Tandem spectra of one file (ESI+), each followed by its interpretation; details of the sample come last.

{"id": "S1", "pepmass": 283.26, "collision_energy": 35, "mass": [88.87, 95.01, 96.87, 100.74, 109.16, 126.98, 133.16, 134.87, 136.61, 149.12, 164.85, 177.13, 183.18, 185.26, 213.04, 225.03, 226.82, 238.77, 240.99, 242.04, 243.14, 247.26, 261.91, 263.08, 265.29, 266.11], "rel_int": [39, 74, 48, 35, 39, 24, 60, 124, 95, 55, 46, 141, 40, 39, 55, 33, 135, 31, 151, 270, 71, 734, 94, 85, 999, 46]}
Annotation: Ion formula probably C18H35O2+. The call may need more than this one scan. The spectrum may be mixed. Observed at 28.0 min.

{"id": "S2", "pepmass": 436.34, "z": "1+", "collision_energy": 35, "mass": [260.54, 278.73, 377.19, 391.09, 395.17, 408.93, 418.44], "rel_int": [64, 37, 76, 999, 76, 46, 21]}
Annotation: Ion formula probably C26H46NO4+. The call may need more than this one scan. Observed at 28.1 min.

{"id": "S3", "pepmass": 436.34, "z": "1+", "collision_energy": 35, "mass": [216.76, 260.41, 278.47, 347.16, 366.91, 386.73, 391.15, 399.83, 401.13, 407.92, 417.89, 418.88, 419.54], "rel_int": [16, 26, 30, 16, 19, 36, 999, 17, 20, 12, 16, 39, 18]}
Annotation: Ion formula probably C26H46NO4+. The call may need more than this one scan. Observed at 27.7 min.

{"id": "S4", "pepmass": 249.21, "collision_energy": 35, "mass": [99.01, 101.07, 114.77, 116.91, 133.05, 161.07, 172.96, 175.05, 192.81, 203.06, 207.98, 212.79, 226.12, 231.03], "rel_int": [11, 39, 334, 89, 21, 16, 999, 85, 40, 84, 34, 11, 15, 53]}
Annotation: Ion formula probably C13H29O4+. The call may need more than this one scan. Observed at 28.5 min.

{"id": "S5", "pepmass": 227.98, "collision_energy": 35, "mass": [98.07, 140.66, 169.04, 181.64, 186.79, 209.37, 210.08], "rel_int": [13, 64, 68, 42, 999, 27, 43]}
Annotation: Likely inorganic or metal-containing ion. A better scan would help confirm this. (p = 0.78). Observed at 27.9 min.

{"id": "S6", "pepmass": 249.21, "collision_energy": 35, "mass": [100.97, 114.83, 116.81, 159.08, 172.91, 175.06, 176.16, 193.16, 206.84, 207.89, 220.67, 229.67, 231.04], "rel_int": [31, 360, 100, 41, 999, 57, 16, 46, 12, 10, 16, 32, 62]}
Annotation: Ion formula probably C13H29O4+. The call may need more than this one scan. Observed at 27.6 min.

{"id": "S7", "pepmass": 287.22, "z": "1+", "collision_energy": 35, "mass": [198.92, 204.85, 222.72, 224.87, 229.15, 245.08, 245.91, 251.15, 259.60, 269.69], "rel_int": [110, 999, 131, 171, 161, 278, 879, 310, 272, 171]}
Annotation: Ion formula probably C16H31O4+. The call may need more than this one scan. Observed at 28.1 min.

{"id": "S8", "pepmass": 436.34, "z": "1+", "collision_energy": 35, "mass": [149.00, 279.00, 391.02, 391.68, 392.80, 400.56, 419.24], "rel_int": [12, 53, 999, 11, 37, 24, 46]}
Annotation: Ion formula probably C26H46NO4+. The call may need more than this one scan. Observed at 27.3 min.

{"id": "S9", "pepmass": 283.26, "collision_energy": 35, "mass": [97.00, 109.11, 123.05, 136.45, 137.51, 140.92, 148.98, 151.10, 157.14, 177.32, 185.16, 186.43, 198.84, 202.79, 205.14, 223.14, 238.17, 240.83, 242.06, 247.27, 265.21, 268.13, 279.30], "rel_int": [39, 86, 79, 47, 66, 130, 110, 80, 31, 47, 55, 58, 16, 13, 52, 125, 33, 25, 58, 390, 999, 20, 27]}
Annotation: Ion formula probably C18H35O2+. The call may need more than this one scan. Observed at 27.1 min.

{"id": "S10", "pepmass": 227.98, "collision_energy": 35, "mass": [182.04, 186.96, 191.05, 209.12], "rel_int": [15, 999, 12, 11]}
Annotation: Likely inorganic or metal-containing ion. A better scan would help confirm this. (p = 0.78). Observed at 27.8 min.

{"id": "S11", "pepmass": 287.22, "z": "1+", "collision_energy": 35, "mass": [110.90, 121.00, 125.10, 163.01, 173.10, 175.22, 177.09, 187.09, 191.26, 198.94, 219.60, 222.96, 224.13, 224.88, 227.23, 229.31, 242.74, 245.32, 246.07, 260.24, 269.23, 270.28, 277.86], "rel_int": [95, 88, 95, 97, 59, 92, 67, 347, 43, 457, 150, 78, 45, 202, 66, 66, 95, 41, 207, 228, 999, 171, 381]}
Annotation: Ion formula probably C16H31O4+. A better scan would help confirm this. Observed at 27.7 min.

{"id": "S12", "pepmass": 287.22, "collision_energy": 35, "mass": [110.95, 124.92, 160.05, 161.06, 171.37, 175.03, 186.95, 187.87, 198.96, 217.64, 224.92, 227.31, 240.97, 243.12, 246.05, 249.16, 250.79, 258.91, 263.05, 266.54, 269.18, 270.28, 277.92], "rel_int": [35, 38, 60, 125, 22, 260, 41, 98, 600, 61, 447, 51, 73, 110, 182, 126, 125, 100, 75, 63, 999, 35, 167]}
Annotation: Ion formula probably C16H31O4+. A better scan would help confirm this. Observed at 27.7 min.

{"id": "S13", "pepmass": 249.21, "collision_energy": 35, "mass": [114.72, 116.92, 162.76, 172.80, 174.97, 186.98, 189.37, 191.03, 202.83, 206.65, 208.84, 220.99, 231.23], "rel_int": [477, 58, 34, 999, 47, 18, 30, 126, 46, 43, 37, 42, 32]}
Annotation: Ion formula probably C13H29O4+. The call may need more than this one scan. Observed at 27.6 min.

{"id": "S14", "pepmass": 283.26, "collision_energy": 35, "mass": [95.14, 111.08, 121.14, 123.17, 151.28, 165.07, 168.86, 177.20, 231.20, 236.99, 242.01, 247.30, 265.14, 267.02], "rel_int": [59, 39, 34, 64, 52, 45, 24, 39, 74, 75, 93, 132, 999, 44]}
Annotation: Ion formula probably C18H35O2+. The call may need more than this one scan. Observed at 27.6 min.

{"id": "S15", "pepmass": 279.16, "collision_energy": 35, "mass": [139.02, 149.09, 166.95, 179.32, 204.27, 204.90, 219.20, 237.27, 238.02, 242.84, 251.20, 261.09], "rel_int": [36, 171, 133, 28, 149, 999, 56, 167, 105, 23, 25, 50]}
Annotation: Ion formula probably C16H23O4+. The call may need more than this one scan. Observed at 27.3 min.

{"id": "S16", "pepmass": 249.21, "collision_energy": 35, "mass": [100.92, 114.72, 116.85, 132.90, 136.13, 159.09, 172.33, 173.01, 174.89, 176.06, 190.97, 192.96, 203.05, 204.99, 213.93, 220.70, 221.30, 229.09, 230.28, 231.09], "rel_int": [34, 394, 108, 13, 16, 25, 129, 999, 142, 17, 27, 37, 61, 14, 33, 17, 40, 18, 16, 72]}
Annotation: Ion formula probably C13H29O4+. The call may need more than this one scan. Observed at 26.8 min.

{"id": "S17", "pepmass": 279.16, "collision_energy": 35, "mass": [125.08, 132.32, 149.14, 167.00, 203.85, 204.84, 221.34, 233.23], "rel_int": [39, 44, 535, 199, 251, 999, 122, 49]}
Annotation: Ion formula probably C16H23O4+. The call may need more than this one scan. Observed at 28.2 min.

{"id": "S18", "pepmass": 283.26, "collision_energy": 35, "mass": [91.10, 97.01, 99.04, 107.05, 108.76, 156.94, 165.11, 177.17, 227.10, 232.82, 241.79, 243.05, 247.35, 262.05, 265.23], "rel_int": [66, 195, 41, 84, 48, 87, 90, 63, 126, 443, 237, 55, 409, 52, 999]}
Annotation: Ion formula probably C18H35O2+. The call may need more than this one scan. Observed at 27.1 min.

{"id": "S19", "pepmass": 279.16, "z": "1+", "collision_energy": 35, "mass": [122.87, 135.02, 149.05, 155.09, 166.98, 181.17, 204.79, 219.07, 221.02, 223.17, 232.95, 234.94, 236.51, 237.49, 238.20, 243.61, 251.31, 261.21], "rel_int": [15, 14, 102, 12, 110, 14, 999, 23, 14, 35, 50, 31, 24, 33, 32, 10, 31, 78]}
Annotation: Ion formula probably C16H23O4+. The call may need more than this one scan. Observed at 28.2 min.

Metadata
Instrument: LTQ-FT (Thermo Fisher Scientific)
This injection: a blank or control run
Data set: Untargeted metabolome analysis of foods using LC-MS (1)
